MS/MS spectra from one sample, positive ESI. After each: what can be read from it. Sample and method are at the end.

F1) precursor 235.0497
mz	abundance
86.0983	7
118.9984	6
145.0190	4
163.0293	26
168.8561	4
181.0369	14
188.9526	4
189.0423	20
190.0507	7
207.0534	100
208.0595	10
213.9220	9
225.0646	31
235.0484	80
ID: Likely metal adduct ion. Retention 0.5 min.

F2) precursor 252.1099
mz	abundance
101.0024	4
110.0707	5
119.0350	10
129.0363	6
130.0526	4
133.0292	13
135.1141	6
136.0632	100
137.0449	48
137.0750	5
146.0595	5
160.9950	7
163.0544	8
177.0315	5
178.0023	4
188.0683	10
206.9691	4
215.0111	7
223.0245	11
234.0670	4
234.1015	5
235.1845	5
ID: Tentatively cordycepin, Nc1ncnc2c1ncn2C1OC(CO)CC1O or a related isomer (C10H13N5O3, [M+H]+). Retention 0.5 min.
Annotated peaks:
- 110.0707 C5H8N3+
- 119.0350 C5H3N4+
- 136.0632 C7H8N2O+•
- 137.0449 C5H5N4O+
Candidates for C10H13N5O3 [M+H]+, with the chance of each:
- cordycepin, Nc1ncnc2c1ncn2C1OC(CO)CC1O: 25%
- Oxetanocin A, Nc1ncnc2c1ncn2C1OC(CO)C1CO: 4%
- 5'-deoxyadenosine, CC1OC(n2cnc3c(N)ncnc32)C(O)C1O: 3%
- none of these: 68%

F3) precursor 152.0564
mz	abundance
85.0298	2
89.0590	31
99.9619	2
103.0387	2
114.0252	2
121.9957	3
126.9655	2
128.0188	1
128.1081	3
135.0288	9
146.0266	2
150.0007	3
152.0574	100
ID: Composition C5H6N5O+; not identified further. A better scan would help confirm this. Retention 0.6 min.

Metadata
Source: Homo sapiens
Mass spectrometer: maXis
Study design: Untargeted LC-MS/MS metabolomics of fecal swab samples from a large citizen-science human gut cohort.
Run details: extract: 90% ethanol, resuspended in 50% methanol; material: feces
Data set: AmericanGut3K dataset
Accession: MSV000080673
